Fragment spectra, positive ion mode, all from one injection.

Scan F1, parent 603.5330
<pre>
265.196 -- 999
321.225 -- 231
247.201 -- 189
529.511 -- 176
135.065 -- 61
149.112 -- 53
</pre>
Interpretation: Ion formula probably C39H71O4+. This scan alone may not settle the call. RT = 26.1 min

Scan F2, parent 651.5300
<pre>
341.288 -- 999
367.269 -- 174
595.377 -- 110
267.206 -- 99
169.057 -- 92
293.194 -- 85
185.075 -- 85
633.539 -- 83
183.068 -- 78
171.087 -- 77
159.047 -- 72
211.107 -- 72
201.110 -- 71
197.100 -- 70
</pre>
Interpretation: Ion formula probably C43H71O4+. This scan alone may not settle the call. Much of the strong signal is not assigned to this ion. RT = 27.0 min

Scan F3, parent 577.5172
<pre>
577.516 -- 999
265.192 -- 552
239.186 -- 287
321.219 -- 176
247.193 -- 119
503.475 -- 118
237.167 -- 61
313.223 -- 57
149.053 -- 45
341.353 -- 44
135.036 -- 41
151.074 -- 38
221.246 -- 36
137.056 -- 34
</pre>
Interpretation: Composition C37H69O4+; not identified further. This scan alone may not settle the call. Much of the strong signal is not assigned to this ion. RT = 26.8 min

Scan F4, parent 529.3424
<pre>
417.218 -- 999 [C24H34O4P+]
361.156 -- 473 [C20H26O4P+]
473.281 -- 120 [C28H42O4P+ (C4H8 lost)]
305.093 -- 86 [C16H18O4P+]
211.052 -- 41 [C10H12O3P+]
</pre>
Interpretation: Ion formula probably C32H50O4P+. RT = 26.3 min

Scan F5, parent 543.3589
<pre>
431.233 -- 999 [C25H36O4P+]
487.296 -- 761 [C29H44O4P+ (C4H8 lost)]
281.129 -- 315 [C15H22O3P+]
543.359 -- 155 [C33H52O4P+ precursor]
225.067 -- 141 [C11H14O3P+]
347.176 -- 109 [C20H28O3P+]
375.171 -- 98 [C21H28O4P+]
</pre>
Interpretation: Likely formula C33H51O4P ([M+H]+, ion C33H52O4P+). RT = 26.2 min

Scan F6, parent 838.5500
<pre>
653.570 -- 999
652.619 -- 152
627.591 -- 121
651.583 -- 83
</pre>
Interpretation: Ion formula probably C46H79NO10P+. What was isolated is the M+2 isotope of that ion. RT = 26.8 min

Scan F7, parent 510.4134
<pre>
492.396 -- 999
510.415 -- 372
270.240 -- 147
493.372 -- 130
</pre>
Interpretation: Composition C30H56NO5+; not identified further. This scan alone may not settle the call. RT = 26.1 min

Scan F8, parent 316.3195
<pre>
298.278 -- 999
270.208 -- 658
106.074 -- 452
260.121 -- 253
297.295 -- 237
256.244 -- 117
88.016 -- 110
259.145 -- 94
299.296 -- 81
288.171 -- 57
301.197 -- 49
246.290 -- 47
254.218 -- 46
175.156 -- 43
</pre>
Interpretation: Ion formula probably C19H42NO2+. RT = 27.1 min

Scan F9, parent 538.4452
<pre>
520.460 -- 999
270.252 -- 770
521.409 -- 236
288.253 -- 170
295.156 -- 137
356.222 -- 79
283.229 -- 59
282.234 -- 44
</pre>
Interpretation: Ion formula probably C32H60NO5+. This scan alone may not settle the call. RT = 26.8 min

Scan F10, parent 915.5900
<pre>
655.550 -- 999 [C39H75O7+]
897.652 -- 264
654.612 -- 222
653.557 -- 165
370.254 -- 112
886.658 -- 64
369.274 -- 63 [C18H42O5P+]
898.765 -- 61
859.660 -- 51
879.770 -- 44
342.292 -- 43
</pre>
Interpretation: Likely the lipid PI 40:4 (C49H87O13P, [M+H]+). This scan alone may not settle the call. RT = 27.0 min

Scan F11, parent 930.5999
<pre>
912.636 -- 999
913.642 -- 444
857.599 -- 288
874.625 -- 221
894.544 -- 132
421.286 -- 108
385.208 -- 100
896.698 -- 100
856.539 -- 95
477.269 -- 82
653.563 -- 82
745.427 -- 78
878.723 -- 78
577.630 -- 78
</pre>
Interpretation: Ion formula probably C49H89NO13P+. This ion alone may not settle the call. Much of the strong signal is not assigned to this ion. RT = 26.4 min

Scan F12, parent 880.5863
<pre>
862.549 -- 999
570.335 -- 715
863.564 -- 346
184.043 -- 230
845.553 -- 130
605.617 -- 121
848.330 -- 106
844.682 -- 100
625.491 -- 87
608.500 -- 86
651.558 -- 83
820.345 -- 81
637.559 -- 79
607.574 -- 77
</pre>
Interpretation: Neutral losses: NH3 to 863.564, H2O + NH3 to 845.553. Formula: undetermined. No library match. RT = 26.4 min

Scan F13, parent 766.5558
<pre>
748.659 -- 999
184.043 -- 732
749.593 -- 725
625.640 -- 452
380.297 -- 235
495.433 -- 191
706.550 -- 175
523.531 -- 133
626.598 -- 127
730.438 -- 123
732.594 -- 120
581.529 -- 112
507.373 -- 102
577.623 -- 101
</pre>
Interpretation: Ion formula probably C40H81NO10P+. This scan alone may not settle the call. Much of the strong signal is not assigned to this ion. RT = 26.4 min

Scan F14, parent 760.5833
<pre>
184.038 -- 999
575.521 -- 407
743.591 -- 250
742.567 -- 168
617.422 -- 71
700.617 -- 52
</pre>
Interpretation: Composition C42H83NO8P+; not identified further. This scan alone may not settle the call. RT = 26.1 min

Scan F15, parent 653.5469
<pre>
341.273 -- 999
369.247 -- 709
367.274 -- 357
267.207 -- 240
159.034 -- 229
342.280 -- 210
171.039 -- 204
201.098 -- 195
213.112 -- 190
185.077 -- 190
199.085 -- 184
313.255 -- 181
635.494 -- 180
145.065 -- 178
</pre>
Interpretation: Composition C43H73O4+; not identified further. This scan alone may not settle the call. Much of the strong signal is not assigned to this ion. RT = 27.2 min

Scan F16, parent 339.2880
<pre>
339.291 -- 999 [C21H39O3+ precursor]
256.263 -- 906
95.085 -- 299 [C7H11+]
135.117 -- 247 [C10H15+]
121.101 -- 246 [C9H13+]
97.101 -- 226 [C7H13+]
109.101 -- 192 [C8H13+]
257.267 -- 156
149.132 -- 118 [C11H17+]
111.117 -- 99 [C8H15+]
107.085 -- 86 [C8H11+]
123.117 -- 85 [C9H15+]
93.070 -- 79 [C7H9+]
247.242 -- 69 [C18H31+ (C3H8O3 lost)]
</pre>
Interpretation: Composition C21H39O3+; not identified further. RT = 26.8 min

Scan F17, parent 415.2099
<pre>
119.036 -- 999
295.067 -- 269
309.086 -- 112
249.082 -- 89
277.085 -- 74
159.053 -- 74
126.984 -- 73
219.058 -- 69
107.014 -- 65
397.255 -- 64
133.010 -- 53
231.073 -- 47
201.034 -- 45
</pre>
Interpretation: Composition C24H31O6+; not identified further. This scan alone may not settle the call. Much of the strong signal is not assigned to this ion. RT = 27.5 min

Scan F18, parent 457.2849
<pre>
401.225 -- 999 [C24H34O3P+ (C4H8 lost)]
328.093 -- 188
272.099 -- 151
271.121 -- 130
326.969 -- 119
439.345 -- 108
384.253 -- 106
383.275 -- 77
345.184 -- 62
421.340 -- 46
</pre>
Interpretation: Ion formula probably C28H42O3P+. This ion alone may not settle the call. RT = 26.1 min

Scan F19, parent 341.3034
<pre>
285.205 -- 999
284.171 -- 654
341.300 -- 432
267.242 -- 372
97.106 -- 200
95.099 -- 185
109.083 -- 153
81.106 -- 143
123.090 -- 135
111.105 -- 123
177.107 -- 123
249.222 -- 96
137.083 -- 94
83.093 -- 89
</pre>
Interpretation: Ion formula probably C21H41O3+. This scan alone may not settle the call. Much of the strong signal is not assigned to this ion. RT = 26.5 min

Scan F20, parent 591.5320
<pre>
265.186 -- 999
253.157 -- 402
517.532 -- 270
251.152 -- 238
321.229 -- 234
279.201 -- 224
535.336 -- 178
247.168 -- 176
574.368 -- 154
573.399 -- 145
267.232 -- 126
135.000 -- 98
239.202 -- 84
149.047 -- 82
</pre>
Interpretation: Ion formula probably C38H71O4+. RT = 27.1 min

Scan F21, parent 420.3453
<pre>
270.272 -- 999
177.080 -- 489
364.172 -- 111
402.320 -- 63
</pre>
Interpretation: Ion formula probably C26H46NO3+. This scan alone may not settle the call. Much of the strong signal is not assigned to this ion. RT = 27.3 min

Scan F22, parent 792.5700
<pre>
607.554 -- 999
774.535 -- 517 [C42H79O10P+•]
183.955 -- 315
606.534 -- 213
605.535 -- 162 [C35H73O7+]
652.528 -- 145 [C35H75NO7P+]
297.092 -- 132
521.469 -- 113 [C30H66O4P+]
651.566 -- 102 [C37H80O6P+]
610.310 -- 98
775.479 -- 68
385.234 -- 48 [C17H38O7P+]
758.558 -- 42
496.327 -- 41
</pre>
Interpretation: Likely the lipid PS 36:0 (C42H82NO10P, [M+H]+). This scan alone may not settle the call. RT = 26.7 min

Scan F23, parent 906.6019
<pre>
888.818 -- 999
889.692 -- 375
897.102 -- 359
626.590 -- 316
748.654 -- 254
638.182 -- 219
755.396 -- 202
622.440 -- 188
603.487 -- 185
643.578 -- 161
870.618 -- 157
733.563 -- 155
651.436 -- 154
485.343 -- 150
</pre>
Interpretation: Ion formula probably C47H89NO13P+. This ion alone may not settle the call. Much of the strong signal is not assigned to this ion. RT = 27.3 min

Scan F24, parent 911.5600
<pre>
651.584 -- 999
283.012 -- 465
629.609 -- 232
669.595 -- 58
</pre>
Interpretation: Likely the lipid PI 38:3 (C47H85O13P, [M+Na]+). This scan alone may not settle the call. RT = 27.4 min

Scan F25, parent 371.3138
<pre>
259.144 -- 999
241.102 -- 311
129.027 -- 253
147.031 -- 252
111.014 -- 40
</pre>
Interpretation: Composition C22H43O4+; not identified further. This scan alone may not settle the call. Much of the strong signal is not assigned to this ion. RT = 26.4 min

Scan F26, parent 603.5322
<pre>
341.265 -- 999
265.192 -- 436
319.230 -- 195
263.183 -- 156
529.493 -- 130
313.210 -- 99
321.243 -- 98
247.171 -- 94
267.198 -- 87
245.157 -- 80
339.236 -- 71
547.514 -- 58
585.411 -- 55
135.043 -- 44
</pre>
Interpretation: Ion formula probably C39H71O4+. This scan alone may not settle the call. Much of the strong signal is not assigned to this ion. RT = 27.2 min

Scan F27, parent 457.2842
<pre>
457.285 -- 999 [C28H42O3P+ precursor]
401.224 -- 713 [C24H34O3P+ (C4H8 lost)]
345.161 -- 160 [C20H26O3P+]
</pre>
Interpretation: Likely formula C28H41O3P ([M+H]+, ion C28H42O3P+). RT = 27.1 min.
Chance of each structure for C28H41O3P [M+H]+: CC(C)(C)c1cc(C(C)(C)C)c2op(O)oc3c(C(C)(C)C)cc(C(C)(C)C)cc3c2c1: 0.27; something else: 0.73

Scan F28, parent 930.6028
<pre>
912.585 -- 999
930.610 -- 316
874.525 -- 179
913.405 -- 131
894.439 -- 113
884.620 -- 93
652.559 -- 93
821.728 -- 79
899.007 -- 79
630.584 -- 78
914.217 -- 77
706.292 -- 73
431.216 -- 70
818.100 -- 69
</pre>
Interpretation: Ion formula probably C47H90NNaO13P+. This ion alone may not settle the call. RT = 27.5 min

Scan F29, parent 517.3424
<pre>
347.176 -- 999 [C20H28O3P+]
291.114 -- 777 [C16H20O3P+]
235.052 -- 171 [C12H12O3P+]
441.291 -- 170
387.208 -- 147 [C23H32O3P+]
385.226 -- 116
331.147 -- 62
468.537 -- 52
203.962 -- 51
</pre>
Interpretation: Ion formula probably C31H50O4P+. RT = 27.0 min

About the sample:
Sample origin: Homo sapiens
Instrument: LTQ Orbitrap Velos
Preparation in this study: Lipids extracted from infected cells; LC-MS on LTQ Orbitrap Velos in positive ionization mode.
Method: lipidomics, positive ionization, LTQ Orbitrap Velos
Strain: 2B4
Dose: MOI 5
Treatment: icSARS-CoV infection
Time: 36 h post-infection
Material: cells
Study: Lipidomics charactarization of SARS infected 2B4 cells positive ionization
